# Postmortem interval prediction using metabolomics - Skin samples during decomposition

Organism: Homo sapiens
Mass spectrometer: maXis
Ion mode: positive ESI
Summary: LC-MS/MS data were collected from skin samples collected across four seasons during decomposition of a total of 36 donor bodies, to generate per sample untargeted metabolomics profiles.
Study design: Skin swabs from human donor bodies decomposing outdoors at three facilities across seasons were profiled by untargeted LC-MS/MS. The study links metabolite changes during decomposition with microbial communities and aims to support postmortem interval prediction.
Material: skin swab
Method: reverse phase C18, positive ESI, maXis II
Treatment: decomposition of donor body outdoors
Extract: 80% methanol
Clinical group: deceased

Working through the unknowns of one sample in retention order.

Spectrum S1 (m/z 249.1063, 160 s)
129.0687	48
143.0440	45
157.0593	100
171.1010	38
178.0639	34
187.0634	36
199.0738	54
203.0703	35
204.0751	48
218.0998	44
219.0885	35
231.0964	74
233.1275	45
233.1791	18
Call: Mass differences fit H2O to 231.0964. By mass alone: 143.0440 C5H7N2O3+. No formula scored well. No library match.

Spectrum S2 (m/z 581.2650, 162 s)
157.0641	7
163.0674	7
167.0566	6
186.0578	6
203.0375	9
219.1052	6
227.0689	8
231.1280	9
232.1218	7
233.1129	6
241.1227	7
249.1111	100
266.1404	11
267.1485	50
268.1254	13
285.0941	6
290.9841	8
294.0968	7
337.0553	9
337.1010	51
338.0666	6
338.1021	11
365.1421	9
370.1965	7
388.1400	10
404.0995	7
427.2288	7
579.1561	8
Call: Tentative composition C31H42NaO9+. This scan alone may not settle the call.

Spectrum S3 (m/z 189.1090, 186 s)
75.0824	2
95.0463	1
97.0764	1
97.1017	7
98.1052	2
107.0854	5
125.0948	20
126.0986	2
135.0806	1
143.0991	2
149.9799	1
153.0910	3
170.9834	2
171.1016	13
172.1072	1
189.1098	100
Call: Mass differences fit CH2O2 + H2O to 125.0948. No formula scored well. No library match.

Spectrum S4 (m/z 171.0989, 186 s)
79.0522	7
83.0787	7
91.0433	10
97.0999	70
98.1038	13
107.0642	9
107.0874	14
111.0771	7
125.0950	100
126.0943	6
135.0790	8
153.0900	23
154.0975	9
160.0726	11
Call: Mass differences fit H2O to 153.0900, CH2O2 to 125.0950, C2H2O3 to 97.0999. By mass alone: 97.0999 C7H13+. Ranked ion formulas (unconfirmed): C7H16NaO3+ (score 0.15, explains 61%). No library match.

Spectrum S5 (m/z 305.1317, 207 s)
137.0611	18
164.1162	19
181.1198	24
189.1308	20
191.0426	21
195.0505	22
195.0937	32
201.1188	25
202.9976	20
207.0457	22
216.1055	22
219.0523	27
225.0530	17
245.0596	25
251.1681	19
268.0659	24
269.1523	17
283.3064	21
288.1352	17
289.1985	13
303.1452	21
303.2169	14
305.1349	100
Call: Tentative composition C15H22NaO5+. Another ion of the same compound would help confirm this. Much of the strong signal is not assigned to this ion.

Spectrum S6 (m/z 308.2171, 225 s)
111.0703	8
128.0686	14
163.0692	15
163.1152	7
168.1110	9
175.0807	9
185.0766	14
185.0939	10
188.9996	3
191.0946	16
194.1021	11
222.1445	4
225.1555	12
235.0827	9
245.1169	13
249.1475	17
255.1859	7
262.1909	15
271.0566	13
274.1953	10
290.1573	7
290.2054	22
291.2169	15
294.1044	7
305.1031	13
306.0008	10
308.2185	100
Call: Mass differences fit H2O to 290.2054. Tentative composition C16H31NNaO3+. Another ion of the same compound would help confirm this.

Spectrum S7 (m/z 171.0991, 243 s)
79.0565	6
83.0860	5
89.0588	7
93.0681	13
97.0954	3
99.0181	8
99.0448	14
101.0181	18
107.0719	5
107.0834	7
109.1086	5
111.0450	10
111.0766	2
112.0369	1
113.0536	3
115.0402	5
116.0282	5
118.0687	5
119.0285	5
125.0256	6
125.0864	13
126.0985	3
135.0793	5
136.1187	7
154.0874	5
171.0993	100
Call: Mass differences fit 2 H2O to 135.0793, CH2O2 + H2O to 107.0834. By mass alone: 89.0588 C4H9O2+. Possible markers: 89.0588 (polyethylene glycol unit). No formula scored well. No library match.

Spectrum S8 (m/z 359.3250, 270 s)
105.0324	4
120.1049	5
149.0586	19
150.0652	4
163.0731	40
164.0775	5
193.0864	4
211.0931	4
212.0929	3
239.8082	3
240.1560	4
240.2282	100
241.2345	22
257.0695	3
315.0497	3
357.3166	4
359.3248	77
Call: Composition C20H43N2O3+; not identified further. This scan alone may not settle the call. Much of the strong signal is not assigned to this ion.

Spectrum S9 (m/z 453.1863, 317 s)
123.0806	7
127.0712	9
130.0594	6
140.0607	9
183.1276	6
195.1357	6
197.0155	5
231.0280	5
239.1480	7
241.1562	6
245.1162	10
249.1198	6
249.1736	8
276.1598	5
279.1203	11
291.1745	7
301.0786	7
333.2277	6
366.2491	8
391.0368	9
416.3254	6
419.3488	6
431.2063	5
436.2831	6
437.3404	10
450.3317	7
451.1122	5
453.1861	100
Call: Tentative composition C24H30NaO7+. Another ion of the same compound would help confirm this.

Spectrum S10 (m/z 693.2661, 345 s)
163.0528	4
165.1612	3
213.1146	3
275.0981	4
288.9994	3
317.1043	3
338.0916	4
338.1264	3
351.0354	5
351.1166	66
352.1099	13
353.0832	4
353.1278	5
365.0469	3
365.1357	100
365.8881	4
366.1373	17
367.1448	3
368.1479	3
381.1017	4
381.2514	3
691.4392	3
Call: Ranked ion formulas (unconfirmed): C39H42NaO10+ (score 0.09, explains 90%). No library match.

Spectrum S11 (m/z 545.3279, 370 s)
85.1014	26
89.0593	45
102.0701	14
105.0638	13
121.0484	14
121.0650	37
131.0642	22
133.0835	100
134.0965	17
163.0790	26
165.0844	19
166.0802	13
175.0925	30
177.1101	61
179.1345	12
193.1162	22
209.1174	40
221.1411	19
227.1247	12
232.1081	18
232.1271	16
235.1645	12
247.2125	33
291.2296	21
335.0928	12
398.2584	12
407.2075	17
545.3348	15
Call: By mass alone: 89.0593 C4H9O2+, 85.1014 C6H13+. Possible markers: 89.0593 (polyethylene glycol unit). No formula scored well. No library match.

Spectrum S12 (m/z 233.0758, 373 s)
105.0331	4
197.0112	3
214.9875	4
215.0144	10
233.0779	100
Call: Composition C11H14NaO4+; not identified further. Another ion of the same compound would help confirm this.

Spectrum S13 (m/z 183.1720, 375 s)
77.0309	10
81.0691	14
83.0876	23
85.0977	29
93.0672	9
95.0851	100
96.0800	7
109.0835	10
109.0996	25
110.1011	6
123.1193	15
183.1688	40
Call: [M+H-H2O]+ of C12H24O2; a weak lead is Dodecanoic acid, CCCCCCCCCCCC(=O)O or something close to it. This scan alone may not settle the call. Estimated probability 0.50.
Possible structures for C12H24O2 [M+H-H2O]+ (probability): Dodecanoic acid, CCCCCCCCCCCC(=O)O: 50%; not listed: 50%

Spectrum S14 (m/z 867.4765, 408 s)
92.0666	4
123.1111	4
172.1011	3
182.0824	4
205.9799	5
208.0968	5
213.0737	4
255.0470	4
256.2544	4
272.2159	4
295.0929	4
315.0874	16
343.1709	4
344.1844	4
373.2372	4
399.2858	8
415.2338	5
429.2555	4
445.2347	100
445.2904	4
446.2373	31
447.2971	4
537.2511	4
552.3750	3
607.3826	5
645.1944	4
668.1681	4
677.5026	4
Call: Tentative composition C40H78NaO14P2+. This scan alone may not settle the call. Estimated probability 0.71.

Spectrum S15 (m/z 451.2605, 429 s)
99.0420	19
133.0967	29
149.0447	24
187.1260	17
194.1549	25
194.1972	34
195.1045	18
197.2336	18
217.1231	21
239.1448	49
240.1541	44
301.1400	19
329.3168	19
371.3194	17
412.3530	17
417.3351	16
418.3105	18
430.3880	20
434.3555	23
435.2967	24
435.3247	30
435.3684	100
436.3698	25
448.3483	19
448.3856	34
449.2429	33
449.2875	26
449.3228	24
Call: Tentative composition C23H40NaO7+. Another ion of the same compound would help confirm this.

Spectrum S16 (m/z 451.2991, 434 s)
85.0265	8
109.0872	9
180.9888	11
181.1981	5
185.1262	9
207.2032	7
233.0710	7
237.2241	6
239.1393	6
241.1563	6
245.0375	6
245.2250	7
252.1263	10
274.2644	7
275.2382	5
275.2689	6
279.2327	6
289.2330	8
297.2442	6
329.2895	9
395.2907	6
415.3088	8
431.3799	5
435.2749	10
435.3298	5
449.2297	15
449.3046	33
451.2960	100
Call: Mass differences fit C6H8O6 to 275.2689. No formula scored well. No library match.

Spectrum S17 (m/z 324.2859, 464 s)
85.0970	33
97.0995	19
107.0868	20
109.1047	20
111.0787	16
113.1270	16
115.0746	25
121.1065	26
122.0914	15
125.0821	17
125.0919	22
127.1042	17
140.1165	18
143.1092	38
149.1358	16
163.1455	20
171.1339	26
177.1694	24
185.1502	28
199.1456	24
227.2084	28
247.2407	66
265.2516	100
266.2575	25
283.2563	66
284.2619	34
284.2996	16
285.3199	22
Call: Tentative composition C20H38NO2+. This scan alone may not settle the call. Much of the strong signal is not assigned to this ion.

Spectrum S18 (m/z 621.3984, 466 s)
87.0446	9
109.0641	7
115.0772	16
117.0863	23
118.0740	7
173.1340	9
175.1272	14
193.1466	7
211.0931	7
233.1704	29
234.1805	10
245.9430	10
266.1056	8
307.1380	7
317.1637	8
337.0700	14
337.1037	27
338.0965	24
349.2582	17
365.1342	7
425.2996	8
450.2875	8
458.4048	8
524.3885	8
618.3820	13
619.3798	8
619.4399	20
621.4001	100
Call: By mass alone: 115.0772 C6H11O2+, 87.0446 C4H7O2+. No formula scored well. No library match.

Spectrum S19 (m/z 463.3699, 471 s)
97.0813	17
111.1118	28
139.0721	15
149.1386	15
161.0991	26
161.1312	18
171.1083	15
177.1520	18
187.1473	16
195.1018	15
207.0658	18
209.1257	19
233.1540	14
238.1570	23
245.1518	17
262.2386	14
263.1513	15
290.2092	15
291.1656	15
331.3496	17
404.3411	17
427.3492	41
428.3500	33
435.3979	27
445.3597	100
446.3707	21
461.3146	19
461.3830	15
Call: Mass differences fit H2O to 445.3597, 2 H2O to 427.3492. By mass alone: 149.1386 C5H17N4O+. No formula scored well. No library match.
